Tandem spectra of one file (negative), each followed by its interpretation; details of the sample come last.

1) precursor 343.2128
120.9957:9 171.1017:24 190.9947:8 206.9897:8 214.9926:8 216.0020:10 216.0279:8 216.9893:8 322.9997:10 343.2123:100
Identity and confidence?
Tentative composition C18H31O6-. The spectrum may be mixed. Observed at 5.7 min. CE 40.

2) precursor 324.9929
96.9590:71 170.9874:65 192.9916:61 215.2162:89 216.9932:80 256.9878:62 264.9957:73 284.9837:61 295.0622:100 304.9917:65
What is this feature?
Likely metal adduct ion. The spectrum may be mixed. Observed at 5.7 min. CE 40.

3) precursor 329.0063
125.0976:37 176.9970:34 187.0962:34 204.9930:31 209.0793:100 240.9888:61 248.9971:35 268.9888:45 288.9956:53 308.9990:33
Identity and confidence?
Neutral losses: HF to 308.9990. The spectrum may be mixed. Observed at 5.7 min. CE 40.

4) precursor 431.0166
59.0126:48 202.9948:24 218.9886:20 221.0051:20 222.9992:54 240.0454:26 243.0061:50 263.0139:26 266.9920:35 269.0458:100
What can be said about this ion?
Not annotated. The spectrum may be mixed. Observed at 5.7 min. CE 40.

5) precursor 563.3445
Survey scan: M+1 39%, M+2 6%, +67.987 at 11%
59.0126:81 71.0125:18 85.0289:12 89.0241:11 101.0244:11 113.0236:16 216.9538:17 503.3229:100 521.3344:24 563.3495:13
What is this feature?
Tentative composition C28H51O11-. This ion alone may not settle the call. Observed at 5.7 min. CE 40.
Peak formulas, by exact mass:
  59.0126 C2H3O2-
  71.0125 C3H3O2-
  85.0289 C4H5O2-
  89.0241 C3H5O3-
  101.0244 C4H5O3-
  113.0236 C5H5O3-

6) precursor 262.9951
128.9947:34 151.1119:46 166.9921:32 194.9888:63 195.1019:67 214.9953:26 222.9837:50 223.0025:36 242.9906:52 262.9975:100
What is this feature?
No confident match or formula. The spectrum may be mixed. Observed at 5.7 min. CE 40.

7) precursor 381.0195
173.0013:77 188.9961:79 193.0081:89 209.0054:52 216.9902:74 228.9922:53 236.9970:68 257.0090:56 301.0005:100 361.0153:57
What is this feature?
Tentative formulas, best first: C10H15N4O6P2S- (score 0.18, explains 87%). The spectrum may be mixed. Observed at 5.7 min. CE 40.

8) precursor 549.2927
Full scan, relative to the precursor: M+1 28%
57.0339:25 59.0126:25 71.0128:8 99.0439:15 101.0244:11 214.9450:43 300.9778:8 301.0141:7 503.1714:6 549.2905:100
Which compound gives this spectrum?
Not annotated. Observed at 5.8 min. CE 40.

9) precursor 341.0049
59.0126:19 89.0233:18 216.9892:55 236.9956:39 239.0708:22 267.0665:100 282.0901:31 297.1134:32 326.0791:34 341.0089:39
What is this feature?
No confident match or formula. The spectrum may be mixed. Observed at 5.8 min. CE 40.

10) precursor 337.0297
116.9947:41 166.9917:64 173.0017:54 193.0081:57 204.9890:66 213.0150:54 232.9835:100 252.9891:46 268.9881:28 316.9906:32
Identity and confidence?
Unassigned. The spectrum may be mixed. Observed at 5.8 min. CE 40.

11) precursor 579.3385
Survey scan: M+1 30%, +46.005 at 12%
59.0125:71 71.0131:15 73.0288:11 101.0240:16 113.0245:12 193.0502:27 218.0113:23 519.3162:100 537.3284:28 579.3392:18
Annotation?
Ion formula C28H51O12-; adduct and structure open. Observed at 5.8 min. CE 40.
Peak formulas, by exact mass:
  59.0125 C2H3O2-
  71.0131 C3H3O2-
  73.0288 C3H5O2-
  101.0240 C4H5O3-
  113.0245 C5H5O3-
  193.0502 C10H9O4-
  579.3392 C28H51O12- (precursor)

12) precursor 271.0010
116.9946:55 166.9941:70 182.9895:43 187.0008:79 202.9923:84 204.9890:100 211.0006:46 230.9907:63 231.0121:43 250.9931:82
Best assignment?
Neutral losses: HF to 250.9931. The spectrum may be mixed. Observed at 5.8 min. CE 40.

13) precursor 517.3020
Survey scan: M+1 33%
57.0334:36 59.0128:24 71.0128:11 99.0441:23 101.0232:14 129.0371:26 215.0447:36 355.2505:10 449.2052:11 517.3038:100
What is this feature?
Unknown. Observed at 5.8 min. CE 40.

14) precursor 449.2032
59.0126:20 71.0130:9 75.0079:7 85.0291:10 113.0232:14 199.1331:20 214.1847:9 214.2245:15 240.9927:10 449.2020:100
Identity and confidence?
Tentative composition C20H33O11-. The spectrum may be mixed. Observed at 5.8 min. CE 40.

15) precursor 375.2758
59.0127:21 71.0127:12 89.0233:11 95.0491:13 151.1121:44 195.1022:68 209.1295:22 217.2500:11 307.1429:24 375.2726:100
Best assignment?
Likely formula C20H40O6 ([M-H]-, ion C20H39O6-). The spectrum may be mixed. Observed at 5.8 min. CE 40.
Peak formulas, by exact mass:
  59.0127 C2H3O2-
  71.0127 C3H3O2-
  89.0233 C3H5O3-
  95.0491 C6H7O-
  151.1121 C10H15O-
  195.1022 C11H15O3-
  375.2726 C20H39O6- (precursor)

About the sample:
Organism or sample type: Triticum aestivum
Mass spectrometer: Thermo Q Exactive HF-X Orbitrap
Preparation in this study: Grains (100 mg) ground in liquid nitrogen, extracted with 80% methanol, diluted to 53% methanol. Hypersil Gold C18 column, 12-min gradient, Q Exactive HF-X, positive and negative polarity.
This injection: material: grain; strain: Zhoumai 22; extract: 80% methanol; method: negative polarity, C18; sample source: wheat grains
Data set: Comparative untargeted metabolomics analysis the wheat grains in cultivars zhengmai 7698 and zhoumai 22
